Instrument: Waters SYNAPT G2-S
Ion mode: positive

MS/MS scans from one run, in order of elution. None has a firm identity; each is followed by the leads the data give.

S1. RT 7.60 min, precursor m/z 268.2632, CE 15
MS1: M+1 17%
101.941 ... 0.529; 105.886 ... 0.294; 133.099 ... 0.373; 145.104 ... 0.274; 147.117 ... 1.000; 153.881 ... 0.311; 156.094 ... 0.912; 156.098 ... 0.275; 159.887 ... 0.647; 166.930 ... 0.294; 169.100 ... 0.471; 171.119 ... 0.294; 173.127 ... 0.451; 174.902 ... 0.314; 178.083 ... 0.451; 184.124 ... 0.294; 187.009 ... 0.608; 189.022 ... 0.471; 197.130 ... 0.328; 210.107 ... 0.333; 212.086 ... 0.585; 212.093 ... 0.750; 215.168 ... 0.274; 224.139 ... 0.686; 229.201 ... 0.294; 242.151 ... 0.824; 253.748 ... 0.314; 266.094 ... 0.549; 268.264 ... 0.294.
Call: Ion formula probably C17H34NO+. This ion alone may not settle the call. Some main peaks are unassigned, so the spectrum may be mixed.

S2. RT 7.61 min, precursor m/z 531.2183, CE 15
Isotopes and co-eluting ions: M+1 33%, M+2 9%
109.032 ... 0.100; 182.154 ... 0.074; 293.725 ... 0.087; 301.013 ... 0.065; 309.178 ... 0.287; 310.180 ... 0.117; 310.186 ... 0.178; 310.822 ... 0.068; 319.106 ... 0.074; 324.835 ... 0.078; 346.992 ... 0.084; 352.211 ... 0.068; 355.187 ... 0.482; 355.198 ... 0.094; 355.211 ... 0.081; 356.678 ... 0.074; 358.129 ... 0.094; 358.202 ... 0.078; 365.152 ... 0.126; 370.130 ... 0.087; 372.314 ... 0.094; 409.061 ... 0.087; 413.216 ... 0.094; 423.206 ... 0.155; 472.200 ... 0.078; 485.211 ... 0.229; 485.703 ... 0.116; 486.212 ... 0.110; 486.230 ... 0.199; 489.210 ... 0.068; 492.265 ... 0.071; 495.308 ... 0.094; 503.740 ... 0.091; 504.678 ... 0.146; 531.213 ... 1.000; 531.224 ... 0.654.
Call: Ion formula probably C26H36NaO10+. This scan alone may not settle the call.

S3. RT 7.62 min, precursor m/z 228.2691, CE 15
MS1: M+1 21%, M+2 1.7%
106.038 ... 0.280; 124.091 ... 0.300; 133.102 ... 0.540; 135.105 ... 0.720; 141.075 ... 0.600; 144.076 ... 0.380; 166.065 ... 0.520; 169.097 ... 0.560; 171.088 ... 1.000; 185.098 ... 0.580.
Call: Ion formula probably C15H34N+. This scan alone may not settle the call. Some main peaks are unassigned, so the spectrum may be mixed.

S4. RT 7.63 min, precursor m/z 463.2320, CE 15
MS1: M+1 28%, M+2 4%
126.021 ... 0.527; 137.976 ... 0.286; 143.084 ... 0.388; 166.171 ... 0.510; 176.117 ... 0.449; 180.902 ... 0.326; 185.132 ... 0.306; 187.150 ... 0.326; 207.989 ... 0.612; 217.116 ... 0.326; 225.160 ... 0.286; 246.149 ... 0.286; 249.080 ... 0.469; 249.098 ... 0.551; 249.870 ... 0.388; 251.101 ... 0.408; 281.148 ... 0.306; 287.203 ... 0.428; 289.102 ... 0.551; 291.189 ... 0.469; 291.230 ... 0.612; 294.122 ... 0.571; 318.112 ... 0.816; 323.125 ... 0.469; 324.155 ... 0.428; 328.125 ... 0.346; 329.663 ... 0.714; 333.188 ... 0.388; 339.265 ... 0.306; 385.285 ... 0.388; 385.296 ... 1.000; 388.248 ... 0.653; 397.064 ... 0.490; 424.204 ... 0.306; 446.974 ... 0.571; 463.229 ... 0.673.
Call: Ion formula probably C25H35O8+. This scan alone may not settle the call. Some main peaks are unassigned, so the spectrum may be mixed.

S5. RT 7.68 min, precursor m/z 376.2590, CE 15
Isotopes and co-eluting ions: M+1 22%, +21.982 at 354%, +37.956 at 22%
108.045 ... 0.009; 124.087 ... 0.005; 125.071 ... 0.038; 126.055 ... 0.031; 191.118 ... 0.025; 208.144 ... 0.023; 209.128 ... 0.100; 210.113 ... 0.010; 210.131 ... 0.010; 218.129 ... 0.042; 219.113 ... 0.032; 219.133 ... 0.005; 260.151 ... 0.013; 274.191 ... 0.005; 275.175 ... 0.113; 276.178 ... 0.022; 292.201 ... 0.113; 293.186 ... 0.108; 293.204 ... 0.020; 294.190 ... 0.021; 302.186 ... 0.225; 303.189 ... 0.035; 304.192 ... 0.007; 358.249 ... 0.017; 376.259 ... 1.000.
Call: [M+H]+ of C21H33N3O3, probably CC(C)(C)C(=O)Nc1cc(NC(=O)C(C)(C)C)cc(NC(=O)C(C)(C)C)c1. Likely class: Benzene and substituted derivatives. Estimated probability 0.70.
Candidates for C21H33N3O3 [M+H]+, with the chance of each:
  0.70 CC(C)(C)C(=O)Nc1cc(NC(=O)C(C)(C)C)cc(NC(=O)C(C)(C)C)c1
  0.30 something else
Peak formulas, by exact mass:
  376.259: C21H34N3O3+ (precursor)
  358.249: C21H32N3O2+
  302.186: C17H24N3O2+
  293.186: C16H25N2O3+
  292.201: C16H26N3O2+ (piece *Nc1cc(NC(=O)C(C)(C)C)cc(NC(=O)C(C)(C)C)c1)
  275.175: C16H23N2O2+ (piece *c1cc(NC(=O)C(C)(C)C)cc(NC(=O)C(C)(C)C)c1)
  219.113: C12H15N2O2+
  218.129: C12H16N3O+
  210.113: C11H16NO3+
  209.128: C11H17N2O2+
  208.144: C11H18N3O+
  191.118: C11H15N2O+
  126.055: C6H8NO2+
  125.071: C6H9N2O+

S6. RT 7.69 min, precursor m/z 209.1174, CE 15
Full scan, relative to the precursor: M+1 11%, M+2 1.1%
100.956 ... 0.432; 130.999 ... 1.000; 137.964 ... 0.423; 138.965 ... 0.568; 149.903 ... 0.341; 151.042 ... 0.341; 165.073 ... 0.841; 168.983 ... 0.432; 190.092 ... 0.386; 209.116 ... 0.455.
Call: Ion formula probably C12H17O3+. This scan alone may not settle the call. Some main peaks are unassigned, so the spectrum may be mixed.

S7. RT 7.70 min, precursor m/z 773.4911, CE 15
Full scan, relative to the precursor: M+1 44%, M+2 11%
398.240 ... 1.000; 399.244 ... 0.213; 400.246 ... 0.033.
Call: Ion formula probably C42H66N6NaO6+. Estimated probability 0.53.

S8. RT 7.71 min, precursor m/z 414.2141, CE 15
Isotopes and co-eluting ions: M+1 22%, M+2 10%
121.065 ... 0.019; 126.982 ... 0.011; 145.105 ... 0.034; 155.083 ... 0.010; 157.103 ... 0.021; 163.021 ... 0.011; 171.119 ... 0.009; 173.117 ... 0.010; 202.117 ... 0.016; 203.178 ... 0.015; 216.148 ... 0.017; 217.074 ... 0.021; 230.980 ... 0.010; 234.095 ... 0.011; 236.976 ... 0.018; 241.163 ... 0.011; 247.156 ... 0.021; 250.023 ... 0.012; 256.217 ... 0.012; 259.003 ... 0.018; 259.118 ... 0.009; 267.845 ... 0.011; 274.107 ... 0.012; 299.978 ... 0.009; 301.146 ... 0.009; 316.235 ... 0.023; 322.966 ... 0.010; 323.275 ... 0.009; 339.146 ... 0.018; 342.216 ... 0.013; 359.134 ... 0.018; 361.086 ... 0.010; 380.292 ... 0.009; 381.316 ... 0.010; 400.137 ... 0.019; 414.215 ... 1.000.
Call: Ion formula probably C21H33KN3O3+. This ion alone may not settle the call.

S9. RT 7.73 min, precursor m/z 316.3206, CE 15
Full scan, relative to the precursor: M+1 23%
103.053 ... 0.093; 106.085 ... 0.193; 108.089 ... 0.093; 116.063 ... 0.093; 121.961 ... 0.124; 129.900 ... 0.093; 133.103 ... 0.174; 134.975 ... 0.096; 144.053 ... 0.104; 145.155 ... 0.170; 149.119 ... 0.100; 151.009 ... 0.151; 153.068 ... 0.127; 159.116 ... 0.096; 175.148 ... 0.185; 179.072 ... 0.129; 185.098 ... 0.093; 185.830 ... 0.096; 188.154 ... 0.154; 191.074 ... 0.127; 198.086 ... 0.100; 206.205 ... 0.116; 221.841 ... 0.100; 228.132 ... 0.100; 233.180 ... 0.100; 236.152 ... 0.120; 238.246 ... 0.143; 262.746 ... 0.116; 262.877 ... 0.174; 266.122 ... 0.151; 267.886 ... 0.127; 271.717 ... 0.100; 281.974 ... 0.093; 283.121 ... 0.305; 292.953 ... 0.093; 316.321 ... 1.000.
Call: Ion formula probably C19H42NO2+. This scan alone may not settle the call. Some main peaks are unassigned, so the spectrum may be mixed.

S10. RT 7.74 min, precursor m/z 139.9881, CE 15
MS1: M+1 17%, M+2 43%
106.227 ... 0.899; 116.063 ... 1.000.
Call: Likely inorganic or metal-containing ion. This scan alone may not settle the call. Estimated probability 0.78.

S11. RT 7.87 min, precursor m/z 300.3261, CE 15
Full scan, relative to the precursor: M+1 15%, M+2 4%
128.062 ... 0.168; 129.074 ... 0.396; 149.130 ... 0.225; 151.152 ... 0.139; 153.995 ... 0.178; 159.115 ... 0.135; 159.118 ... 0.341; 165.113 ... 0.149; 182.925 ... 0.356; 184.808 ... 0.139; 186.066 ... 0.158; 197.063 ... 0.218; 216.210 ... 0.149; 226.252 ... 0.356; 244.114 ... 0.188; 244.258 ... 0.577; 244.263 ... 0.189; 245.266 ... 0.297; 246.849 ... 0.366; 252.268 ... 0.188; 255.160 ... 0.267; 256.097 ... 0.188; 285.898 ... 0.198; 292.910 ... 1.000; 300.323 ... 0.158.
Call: Losses from the precursor: C4H8 to 244.263. No formula scored well. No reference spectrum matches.

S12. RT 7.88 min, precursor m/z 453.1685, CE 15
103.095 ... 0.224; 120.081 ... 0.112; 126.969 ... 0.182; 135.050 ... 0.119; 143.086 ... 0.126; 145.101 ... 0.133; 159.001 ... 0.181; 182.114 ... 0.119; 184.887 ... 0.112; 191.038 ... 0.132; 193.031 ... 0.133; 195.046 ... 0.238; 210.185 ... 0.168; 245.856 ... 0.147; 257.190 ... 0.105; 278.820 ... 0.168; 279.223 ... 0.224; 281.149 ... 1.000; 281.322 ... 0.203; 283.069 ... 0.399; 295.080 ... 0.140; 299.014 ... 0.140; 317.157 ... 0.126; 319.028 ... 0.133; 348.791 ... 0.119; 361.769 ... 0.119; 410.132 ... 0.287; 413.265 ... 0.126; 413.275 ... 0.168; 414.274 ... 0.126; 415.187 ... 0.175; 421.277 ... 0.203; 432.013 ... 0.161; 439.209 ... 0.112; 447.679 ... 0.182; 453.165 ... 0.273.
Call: Fragments with one fitting formula: 145.101 C11H13+, 143.086 C11H11+, 120.081 C8H10N+. No formula scored well. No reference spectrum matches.

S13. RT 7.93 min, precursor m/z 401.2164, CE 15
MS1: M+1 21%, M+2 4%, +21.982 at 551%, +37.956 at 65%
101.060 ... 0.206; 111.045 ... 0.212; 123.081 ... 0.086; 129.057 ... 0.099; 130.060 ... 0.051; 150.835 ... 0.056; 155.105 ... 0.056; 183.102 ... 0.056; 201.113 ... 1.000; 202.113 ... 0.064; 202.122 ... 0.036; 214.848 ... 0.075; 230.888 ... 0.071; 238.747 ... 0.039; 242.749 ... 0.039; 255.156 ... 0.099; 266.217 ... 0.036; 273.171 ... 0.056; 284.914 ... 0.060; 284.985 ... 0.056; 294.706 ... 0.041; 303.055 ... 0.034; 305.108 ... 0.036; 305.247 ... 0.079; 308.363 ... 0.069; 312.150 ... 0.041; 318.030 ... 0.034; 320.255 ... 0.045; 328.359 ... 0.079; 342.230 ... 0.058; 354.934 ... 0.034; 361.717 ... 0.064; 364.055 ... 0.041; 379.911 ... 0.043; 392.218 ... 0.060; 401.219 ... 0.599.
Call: Ion formula probably C20H33O8+. Estimated probability 0.65.
Peak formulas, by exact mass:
  401.219: C20H33O8+ (precursor)
  273.171: C14H25O5+
  201.113: C10H17O4+
  183.102: C10H15O3+
  123.081: C8H11O+
  111.045: C6H7O2+
  101.060: C5H9O2+

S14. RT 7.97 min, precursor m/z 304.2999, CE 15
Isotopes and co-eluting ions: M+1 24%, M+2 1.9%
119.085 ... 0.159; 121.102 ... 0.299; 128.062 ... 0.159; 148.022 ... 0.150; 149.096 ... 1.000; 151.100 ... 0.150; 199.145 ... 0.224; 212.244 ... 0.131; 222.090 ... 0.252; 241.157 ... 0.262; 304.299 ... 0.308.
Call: Ion formula probably C21H38N+. This scan alone may not settle the call. Some main peaks are unassigned, so the spectrum may be mixed.

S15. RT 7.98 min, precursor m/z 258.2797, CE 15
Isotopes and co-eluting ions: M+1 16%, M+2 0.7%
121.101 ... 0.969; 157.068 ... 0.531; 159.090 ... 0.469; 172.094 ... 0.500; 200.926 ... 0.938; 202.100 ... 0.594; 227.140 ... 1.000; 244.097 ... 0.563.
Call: Ion formula probably C16H36NO+. This scan alone may not settle the call. Some main peaks are unassigned, so the spectrum may be mixed.

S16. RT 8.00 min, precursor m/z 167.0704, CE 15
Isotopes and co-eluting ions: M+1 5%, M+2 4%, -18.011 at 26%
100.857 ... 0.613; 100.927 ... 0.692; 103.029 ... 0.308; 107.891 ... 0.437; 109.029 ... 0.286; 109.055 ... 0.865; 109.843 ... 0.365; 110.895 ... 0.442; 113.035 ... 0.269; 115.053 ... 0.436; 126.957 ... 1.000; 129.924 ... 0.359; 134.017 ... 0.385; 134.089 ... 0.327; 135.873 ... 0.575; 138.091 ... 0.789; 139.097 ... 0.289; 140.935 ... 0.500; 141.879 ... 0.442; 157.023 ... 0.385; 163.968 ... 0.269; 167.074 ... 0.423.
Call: Composition C9H11O3+; not identified further. This scan alone may not settle the call. Some main peaks are unassigned, so the spectrum may be mixed.
